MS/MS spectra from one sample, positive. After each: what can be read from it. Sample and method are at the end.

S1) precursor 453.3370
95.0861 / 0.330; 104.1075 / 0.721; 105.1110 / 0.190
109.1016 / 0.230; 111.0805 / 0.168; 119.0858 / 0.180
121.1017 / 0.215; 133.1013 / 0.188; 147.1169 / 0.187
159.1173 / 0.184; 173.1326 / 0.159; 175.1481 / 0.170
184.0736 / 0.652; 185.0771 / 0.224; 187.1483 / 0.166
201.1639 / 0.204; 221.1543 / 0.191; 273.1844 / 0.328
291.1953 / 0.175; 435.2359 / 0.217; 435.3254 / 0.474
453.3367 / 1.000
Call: Small ions: 173.1326 C13H17+, 159.1173 C12H15+, 147.1169 C11H15+, 133.1013 C10H13+, 121.1017 C9H13+, 119.0858 C9H11+, 111.0805 C7H11O+, 109.1016 C8H13+, 104.1075 C5H14NO+, 95.0861 C7H11+. tR 5.3 min.

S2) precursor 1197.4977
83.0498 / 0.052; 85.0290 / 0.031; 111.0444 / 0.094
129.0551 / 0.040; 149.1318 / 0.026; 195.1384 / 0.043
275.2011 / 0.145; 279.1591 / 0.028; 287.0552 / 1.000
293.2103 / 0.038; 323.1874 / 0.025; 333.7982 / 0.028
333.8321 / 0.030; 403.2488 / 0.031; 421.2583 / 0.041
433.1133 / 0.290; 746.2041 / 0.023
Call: Best ion formula, uncertain: C66H69N8O14+. This ion alone may not settle the call. tR 5.3 min.
Peak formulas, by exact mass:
- m/z 433.1133 C21H21O10+
- m/z 287.0552 C15H11O6+
- m/z 275.2011 C18H27O2+
- m/z 195.1384 C12H19O2+
- m/z 129.0551 C6H9O3+
- m/z 111.0444 C6H7O2+
- m/z 83.0498 C5H7O+

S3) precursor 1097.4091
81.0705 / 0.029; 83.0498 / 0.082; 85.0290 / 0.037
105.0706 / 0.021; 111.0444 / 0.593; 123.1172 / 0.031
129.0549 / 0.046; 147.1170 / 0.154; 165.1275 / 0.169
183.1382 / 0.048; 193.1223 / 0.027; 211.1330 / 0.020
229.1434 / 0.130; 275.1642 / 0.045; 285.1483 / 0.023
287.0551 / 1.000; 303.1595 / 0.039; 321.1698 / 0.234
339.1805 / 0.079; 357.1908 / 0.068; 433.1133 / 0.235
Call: Small ions: 165.1275 C11H17O+, 147.1170 C11H15+, 111.0444 C6H7O2+, 83.0498 C5H7O+. tR 5.3 min.

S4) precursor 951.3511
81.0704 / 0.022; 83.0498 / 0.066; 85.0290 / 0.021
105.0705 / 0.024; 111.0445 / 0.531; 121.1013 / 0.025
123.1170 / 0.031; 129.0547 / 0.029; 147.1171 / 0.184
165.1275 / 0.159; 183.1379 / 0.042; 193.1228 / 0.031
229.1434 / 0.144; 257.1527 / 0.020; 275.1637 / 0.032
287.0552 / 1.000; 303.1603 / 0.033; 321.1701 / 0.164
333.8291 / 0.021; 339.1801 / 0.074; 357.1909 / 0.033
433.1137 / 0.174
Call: Best ion formula, uncertain: C45H59O22+. tR 5.3 min.
Peak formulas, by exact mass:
- m/z 433.1137 C21H21O10+
- m/z 339.1801 C18H27O6+
- m/z 321.1701 C18H25O5+
- m/z 287.0552 C15H11O6+
- m/z 229.1434 C12H21O4+
- m/z 183.1379 C11H19O2+
- m/z 165.1275 C11H17O+
- m/z 147.1171 C11H15+
- m/z 111.0445 C6H7O2+
- m/z 83.0498 C5H7O+

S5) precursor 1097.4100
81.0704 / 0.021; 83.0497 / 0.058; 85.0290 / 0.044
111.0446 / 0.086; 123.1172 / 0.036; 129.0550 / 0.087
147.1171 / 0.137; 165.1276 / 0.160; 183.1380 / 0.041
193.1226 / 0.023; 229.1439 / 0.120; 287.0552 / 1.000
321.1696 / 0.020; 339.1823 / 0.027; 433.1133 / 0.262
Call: Best ion formula, uncertain: C56H62N6NaO16+. This ion alone may not settle the call. tR 5.2 min.
Peak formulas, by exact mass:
- m/z 183.1380 C11H19O2+
- m/z 165.1276 C11H17O+
- m/z 147.1171 C11H15+
- m/z 129.0550 C6H9O3+
- m/z 111.0446 C6H7O2+
- m/z 85.0290 C4H5O2+
- m/z 83.0497 C5H7O+

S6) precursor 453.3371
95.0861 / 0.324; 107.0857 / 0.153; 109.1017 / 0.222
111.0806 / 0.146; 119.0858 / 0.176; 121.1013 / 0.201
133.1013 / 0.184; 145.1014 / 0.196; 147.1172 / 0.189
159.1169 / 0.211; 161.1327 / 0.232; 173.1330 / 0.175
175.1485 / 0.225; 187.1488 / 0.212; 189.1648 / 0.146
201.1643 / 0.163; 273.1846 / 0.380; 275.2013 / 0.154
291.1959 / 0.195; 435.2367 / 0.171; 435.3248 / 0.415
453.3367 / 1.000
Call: Composition C30H45O3+; not identified further. tR 5.2 min.
Peak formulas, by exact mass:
- m/z 453.3367 precursor
- m/z 291.1959 C18H27O3+
- m/z 275.2013 C18H27O2+
- m/z 273.1846 C18H25O2+
- m/z 201.1643 C15H21+
- m/z 189.1648 C14H21+
- m/z 187.1488 C14H19+
- m/z 175.1485 C13H19+
- m/z 173.1330 C13H17+
- m/z 161.1327 C12H17+
- m/z 159.1169 C12H15+
- m/z 147.1172 C11H15+
- m/z 145.1014 C11H13+
- m/z 133.1013 C10H13+
- m/z 121.1013 C9H13+
- m/z 119.0858 C9H11+
- m/z 111.0806 C7H11O+
- m/z 109.1017 C8H13+
- m/z 107.0857 C8H11+
- m/z 95.0861 C7H11+

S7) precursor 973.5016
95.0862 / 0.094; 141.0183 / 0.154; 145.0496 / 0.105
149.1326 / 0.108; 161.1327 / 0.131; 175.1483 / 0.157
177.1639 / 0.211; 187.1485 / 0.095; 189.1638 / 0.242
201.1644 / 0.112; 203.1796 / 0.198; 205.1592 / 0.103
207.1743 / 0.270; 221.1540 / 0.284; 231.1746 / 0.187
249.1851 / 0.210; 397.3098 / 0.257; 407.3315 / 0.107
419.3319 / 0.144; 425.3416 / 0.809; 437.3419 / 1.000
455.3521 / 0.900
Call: Tentatively CC1(C)CCC2(C(=O)OC3OC(CO)C(O)C(O)C3O)CCC3(C)C(=CCC4C5(C)CCC(OC6OC(C(=O)O)C(O)C(O)C6OC6OC(CO)C(O)C(O)C6O)C(C)(CO)C5CCC43C)C2C1 or a related isomer (C48H76O20, [M+H]+). tR 5.4 min.
Peak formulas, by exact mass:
- m/z 455.3521 C30H47O3+
- m/z 437.3419 C30H45O2+
- m/z 425.3416 C29H45O2+
- m/z 419.3319 C30H43O+
- m/z 407.3315 C29H43O+
- m/z 397.3098 C27H41O2+
- m/z 249.1851 C16H25O2+
- m/z 231.1746 C16H23O+
- m/z 221.1540 C14H21O2+
- m/z 207.1743 C14H23O+
- m/z 205.1592 C14H21O+
- m/z 203.1796 C15H23+
- m/z 201.1644 C15H21+
- m/z 189.1638 C14H21+
- m/z 187.1485 C14H19+
- m/z 177.1639 C13H21+
- m/z 175.1483 C13H19+
- m/z 161.1327 C12H17+
- m/z 149.1326 C11H17+
- m/z 145.0496 C6H9O4+
- m/z 141.0183 C6H5O4+
- m/z 95.0862 C7H11+

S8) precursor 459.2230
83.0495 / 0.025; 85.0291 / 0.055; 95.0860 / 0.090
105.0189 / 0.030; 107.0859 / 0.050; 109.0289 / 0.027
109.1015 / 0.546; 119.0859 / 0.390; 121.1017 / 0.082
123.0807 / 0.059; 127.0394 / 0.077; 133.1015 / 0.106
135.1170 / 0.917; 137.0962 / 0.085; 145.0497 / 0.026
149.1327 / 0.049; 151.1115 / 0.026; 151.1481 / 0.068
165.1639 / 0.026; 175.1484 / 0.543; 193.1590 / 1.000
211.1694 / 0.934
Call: Tentatively CC1=CC(=O)CC(C)(C)C1CCC(C)OC1OC(COC(=O)CC(=O)O)C(O)C(O)C1O or a related isomer (C22H34O10, [M+H]+). Class: Fatty Acyls. tR 5.1 min.
Chance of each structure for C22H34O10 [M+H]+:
- CC1=CC(=O)CC(C)(C)C1CCC(C)OC1OC(COC(=O)CC(=O)O)C(O)C(O)C1O 0.70
- other 0.30
Peak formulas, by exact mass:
- m/z 211.1694 C13H23O2+
- m/z 193.1590 C13H21O+
- m/z 175.1484 C13H19+
- m/z 151.1481 C11H19+
- m/z 149.1327 C11H17+
- m/z 137.0962 C9H13O+
- m/z 135.1170 C10H15+
- m/z 133.1015 C10H13+
- m/z 127.0394 C6H7O3+
- m/z 123.0807 C8H11O+
- m/z 121.1017 C9H13+
- m/z 119.0859 C9H11+
- m/z 109.1015 C8H13+
- m/z 107.0859 C8H11+
- m/z 95.0860 C7H11+
- m/z 85.0291 C4H5O2+

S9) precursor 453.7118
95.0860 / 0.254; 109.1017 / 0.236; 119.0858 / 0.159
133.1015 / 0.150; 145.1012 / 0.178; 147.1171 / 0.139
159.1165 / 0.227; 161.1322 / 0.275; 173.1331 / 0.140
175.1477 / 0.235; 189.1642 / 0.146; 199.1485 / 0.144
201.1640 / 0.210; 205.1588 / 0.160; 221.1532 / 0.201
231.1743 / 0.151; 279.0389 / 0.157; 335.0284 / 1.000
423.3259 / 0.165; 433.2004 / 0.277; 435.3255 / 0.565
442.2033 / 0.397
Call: Small ions: 173.1331 C13H17+, 147.1171 C11H15+, 145.1012 C11H13+, 133.1015 C10H13+, 119.0858 C9H11+, 109.1017 C8H13+, 95.0860 C7H11+. tR 5.4 min.

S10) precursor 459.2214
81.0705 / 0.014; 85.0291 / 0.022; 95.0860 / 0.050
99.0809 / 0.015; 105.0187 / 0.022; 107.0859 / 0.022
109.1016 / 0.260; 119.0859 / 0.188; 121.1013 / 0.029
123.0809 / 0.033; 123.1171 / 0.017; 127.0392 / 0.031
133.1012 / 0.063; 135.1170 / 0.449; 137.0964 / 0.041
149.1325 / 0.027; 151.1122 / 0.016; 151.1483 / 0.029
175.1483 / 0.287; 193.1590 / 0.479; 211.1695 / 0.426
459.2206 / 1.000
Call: Tentative formulas, best first: C20H36NaO10+ (100% of fragment height); C26H35O5S+ (100% of fragment height). Small ions: 151.1483 C11H19+, 149.1325 C11H17+, 137.0964 C9H13O+, 135.1170 C10H15+, 133.1012 C10H13+, 127.0392 C6H7O3+, 123.0809 C8H11O+, 121.1013 C9H13+, 119.0859 C9H11+, 109.1016 C8H13+, 95.0860 C7H11+. tR 5.1 min.

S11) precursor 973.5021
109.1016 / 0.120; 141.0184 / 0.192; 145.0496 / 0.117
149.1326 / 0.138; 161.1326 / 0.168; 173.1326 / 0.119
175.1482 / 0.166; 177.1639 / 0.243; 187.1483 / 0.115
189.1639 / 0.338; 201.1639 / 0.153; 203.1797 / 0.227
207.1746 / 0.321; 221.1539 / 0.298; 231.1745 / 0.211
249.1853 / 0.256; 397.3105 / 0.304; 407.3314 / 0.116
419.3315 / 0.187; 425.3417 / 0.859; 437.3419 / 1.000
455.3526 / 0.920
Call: Tentatively CC1(C)CCC2(C(=O)OC3OC(CO)C(O)C(O)C3O)CCC3(C)C(=CCC4C5(C)CCC(OC6OC(C(=O)O)C(O)C(O)C6OC6OC(CO)C(O)C(O)C6O)C(C)(CO)C5CCC43C)C2C1 or a related isomer (C48H76O20, [M+H]+). tR 5.4 min.
Peak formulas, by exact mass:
- m/z 455.3526 C30H47O3+
- m/z 437.3419 C30H45O2+
- m/z 425.3417 C29H45O2+
- m/z 419.3315 C30H43O+
- m/z 407.3314 C29H43O+
- m/z 397.3105 C27H41O2+
- m/z 249.1853 C16H25O2+
- m/z 231.1745 C16H23O+
- m/z 221.1539 C14H21O2+
- m/z 207.1746 C14H23O+
- m/z 203.1797 C15H23+
- m/z 201.1639 C15H21+
- m/z 189.1639 C14H21+
- m/z 187.1483 C14H19+
- m/z 177.1639 C13H21+
- m/z 175.1482 C13H19+
- m/z 173.1326 C13H17+
- m/z 161.1326 C12H17+
- m/z 149.1326 C11H17+
- m/z 145.0496 C6H9O4+
- m/z 141.0184 C6H5O4+
- m/z 109.1016 C8H13+

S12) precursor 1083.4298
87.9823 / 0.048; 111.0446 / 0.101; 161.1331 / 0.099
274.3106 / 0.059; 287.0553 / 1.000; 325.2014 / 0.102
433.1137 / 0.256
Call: Small ions: 161.1331 C12H17+, 111.0446 C6H7O2+. tR 5.2 min.

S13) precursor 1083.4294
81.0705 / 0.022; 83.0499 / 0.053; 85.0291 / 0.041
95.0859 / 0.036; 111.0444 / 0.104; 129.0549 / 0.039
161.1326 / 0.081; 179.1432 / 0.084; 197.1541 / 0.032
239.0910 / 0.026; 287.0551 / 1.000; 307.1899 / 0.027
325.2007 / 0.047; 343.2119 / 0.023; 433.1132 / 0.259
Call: Small ions: 161.1326 C12H17+, 111.0444 C6H7O2+, 83.0499 C5H7O+. tR 5.2 min.

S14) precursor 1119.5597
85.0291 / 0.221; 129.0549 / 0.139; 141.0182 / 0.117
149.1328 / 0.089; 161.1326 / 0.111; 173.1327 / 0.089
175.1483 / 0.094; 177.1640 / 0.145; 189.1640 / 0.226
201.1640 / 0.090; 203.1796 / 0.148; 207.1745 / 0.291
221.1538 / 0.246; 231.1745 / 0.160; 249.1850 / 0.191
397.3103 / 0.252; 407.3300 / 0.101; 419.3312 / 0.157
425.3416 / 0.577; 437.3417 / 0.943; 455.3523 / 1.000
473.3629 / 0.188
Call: Tentatively Lablaboside B, CC1OC(OC2C(OC3C(OC4CCC5(C)C(CCC6(C)C5CC=C5C7CC(C)(C)CCC7(C(=O)OC7OC(CO)C(O)C(O)C7O)CCC56C)C4(C)CO)OC(C(=O)O)C(O)C3O)OC(CO)C(O)C2O)C(O)C(O)C1O or a related isomer (C54H86O24, [M+H]+). Class: Prenol lipids. tR 5.4 min.
Peak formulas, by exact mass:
- m/z 473.3629 C30H49O4+
- m/z 455.3523 C30H47O3+
- m/z 437.3417 C30H45O2+
- m/z 425.3416 C29H45O2+
- m/z 419.3312 C30H43O+
- m/z 397.3103 C27H41O2+
- m/z 249.1850 C16H25O2+
- m/z 231.1745 C16H23O+
- m/z 221.1538 C14H21O2+
- m/z 207.1745 C14H23O+
- m/z 203.1796 C15H23+
- m/z 201.1640 C15H21+
- m/z 189.1640 C14H21+
- m/z 177.1640 C13H21+
- m/z 175.1483 C13H19+
- m/z 173.1327 C13H17+
- m/z 161.1326 C12H17+
- m/z 149.1328 C11H17+
- m/z 141.0182 C6H5O4+
- m/z 129.0549 C6H9O3+
- m/z 85.0291 C4H5O2+

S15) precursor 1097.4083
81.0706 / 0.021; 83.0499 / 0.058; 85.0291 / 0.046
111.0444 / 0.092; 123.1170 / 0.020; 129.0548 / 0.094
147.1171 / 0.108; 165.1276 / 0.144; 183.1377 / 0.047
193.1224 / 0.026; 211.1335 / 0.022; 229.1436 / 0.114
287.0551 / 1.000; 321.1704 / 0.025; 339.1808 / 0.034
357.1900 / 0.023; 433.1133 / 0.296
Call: Best ion formula, uncertain: C56H62N6NaO16+. This ion alone may not settle the call. tR 5.2 min.
Peak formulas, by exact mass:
- m/z 183.1377 C11H19O2+
- m/z 165.1276 C11H17O+
- m/z 147.1171 C11H15+
- m/z 129.0548 C6H9O3+
- m/z 111.0444 C6H7O2+
- m/z 85.0291 C4H5O2+
- m/z 83.0499 C5H7O+

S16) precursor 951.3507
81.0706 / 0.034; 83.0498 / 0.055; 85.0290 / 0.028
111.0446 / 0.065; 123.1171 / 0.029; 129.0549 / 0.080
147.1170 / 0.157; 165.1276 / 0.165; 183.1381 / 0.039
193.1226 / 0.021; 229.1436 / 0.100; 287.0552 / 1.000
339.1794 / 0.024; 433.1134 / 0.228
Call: Best ion formula, uncertain: C45H59O22+. tR 5.2 min.
Peak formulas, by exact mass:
- m/z 433.1134 C21H21O10+
- m/z 287.0552 C15H11O6+
- m/z 229.1436 C12H21O4+
- m/z 165.1276 C11H17O+
- m/z 147.1170 C11H15+
- m/z 129.0549 C6H9O3+
- m/z 111.0446 C6H7O2+
- m/z 83.0498 C5H7O+

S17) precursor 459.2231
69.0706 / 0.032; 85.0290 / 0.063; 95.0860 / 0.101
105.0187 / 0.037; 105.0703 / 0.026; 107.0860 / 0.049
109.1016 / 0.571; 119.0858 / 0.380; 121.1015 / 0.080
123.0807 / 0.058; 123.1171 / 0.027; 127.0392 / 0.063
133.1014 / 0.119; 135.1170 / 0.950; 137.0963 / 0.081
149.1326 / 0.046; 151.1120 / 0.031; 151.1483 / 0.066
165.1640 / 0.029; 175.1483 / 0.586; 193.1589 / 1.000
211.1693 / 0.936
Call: Tentatively CC1=CC(=O)CC(C)(C)C1CCC(C)OC1OC(COC(=O)CC(=O)O)C(O)C(O)C1O or a related isomer (C22H34O10, [M+H]+). Class: Fatty Acyls. tR 5.1 min.
Chance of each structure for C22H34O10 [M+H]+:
- CC1=CC(=O)CC(C)(C)C1CCC(C)OC1OC(COC(=O)CC(=O)O)C(O)C(O)C1O 0.70
- other 0.30
Peak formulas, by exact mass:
- m/z 211.1693 C13H23O2+
- m/z 193.1589 C13H21O+
- m/z 175.1483 C13H19+
- m/z 151.1483 C11H19+
- m/z 149.1326 C11H17+
- m/z 137.0963 C9H13O+
- m/z 135.1170 C10H15+
- m/z 133.1014 C10H13+
- m/z 127.0392 C6H7O3+
- m/z 123.0807 C8H11O+
- m/z 121.1015 C9H13+
- m/z 119.0858 C9H11+
- m/z 109.1016 C8H13+
- m/z 107.0860 C8H11+
- m/z 95.0860 C7H11+
- m/z 85.0290 C4H5O2+

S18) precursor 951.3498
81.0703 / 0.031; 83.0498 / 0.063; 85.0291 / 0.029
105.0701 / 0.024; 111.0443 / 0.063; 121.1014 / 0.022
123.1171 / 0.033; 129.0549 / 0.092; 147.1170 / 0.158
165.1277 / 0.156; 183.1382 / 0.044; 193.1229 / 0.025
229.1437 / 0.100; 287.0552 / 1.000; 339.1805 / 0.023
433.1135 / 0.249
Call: Best ion formula, uncertain: C45H59O22+. tR 5.2 min.
Peak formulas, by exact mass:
- m/z 433.1135 C21H21O10+
- m/z 287.0552 C15H11O6+
- m/z 229.1437 C12H21O4+
- m/z 183.1382 C11H19O2+
- m/z 165.1277 C11H17O+
- m/z 147.1170 C11H15+
- m/z 129.0549 C6H9O3+
- m/z 111.0443 C6H7O2+
- m/z 83.0498 C5H7O+

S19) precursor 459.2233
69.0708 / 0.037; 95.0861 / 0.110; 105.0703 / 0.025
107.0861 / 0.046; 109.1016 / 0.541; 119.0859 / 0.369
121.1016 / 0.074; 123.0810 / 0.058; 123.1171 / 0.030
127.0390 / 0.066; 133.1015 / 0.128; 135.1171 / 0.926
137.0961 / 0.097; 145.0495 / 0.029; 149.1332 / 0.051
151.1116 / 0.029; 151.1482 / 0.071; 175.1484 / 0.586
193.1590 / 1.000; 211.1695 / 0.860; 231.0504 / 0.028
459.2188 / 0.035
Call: Tentatively CC1=CC(=O)CC(C)(C)C1CCC(C)OC1OC(COC(=O)CC(=O)O)C(O)C(O)C1O or a related isomer (C22H34O10, [M+H]+). Class: Fatty Acyls. tR 5.2 min.
Chance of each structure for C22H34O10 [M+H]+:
- CC1=CC(=O)CC(C)(C)C1CCC(C)OC1OC(COC(=O)CC(=O)O)C(O)C(O)C1O 0.70
- other 0.30
Peak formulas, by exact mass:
- m/z 459.2188 precursor
- m/z 211.1695 C13H23O2+
- m/z 193.1590 C13H21O+
- m/z 175.1484 C13H19+
- m/z 151.1482 C11H19+
- m/z 149.1332 C11H17+
- m/z 137.0961 C9H13O+
- m/z 135.1171 C10H15+
- m/z 133.1015 C10H13+
- m/z 127.0390 C6H7O3+
- m/z 123.0810 C8H11O+
- m/z 121.1016 C9H13+
- m/z 119.0859 C9H11+
- m/z 109.1016 C8H13+
- m/z 107.0861 C8H11+
- m/z 95.0861 C7H11+

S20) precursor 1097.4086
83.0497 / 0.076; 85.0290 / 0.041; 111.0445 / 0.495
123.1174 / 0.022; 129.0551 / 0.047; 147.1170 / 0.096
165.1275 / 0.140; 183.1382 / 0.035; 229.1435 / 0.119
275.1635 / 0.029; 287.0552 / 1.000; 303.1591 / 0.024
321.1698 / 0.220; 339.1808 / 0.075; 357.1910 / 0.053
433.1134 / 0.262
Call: Small ions: 165.1275 C11H17O+, 147.1170 C11H15+, 111.0445 C6H7O2+, 83.0497 C5H7O+. tR 5.3 min.

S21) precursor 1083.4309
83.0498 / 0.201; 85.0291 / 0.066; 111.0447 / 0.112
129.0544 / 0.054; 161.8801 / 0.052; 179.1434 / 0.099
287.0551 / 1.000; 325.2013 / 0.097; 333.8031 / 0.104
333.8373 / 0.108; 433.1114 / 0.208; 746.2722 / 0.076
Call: Small ions: 129.0544 C6H9O3+, 111.0447 C6H7O2+, 85.0291 C4H5O2+, 83.0498 C5H7O+. tR 5.3 min.

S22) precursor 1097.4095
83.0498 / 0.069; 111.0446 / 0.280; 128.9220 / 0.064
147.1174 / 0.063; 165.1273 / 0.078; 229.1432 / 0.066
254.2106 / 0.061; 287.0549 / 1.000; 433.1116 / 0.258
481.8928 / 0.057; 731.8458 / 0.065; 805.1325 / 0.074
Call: Small ions: 165.1273 C11H17O+, 147.1174 C11H15+, 111.0446 C6H7O2+, 83.0498 C5H7O+. tR 5.3 min.

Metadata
Species: Melilotus officinalis
Acquired on: Orbitrap Fusion
Sample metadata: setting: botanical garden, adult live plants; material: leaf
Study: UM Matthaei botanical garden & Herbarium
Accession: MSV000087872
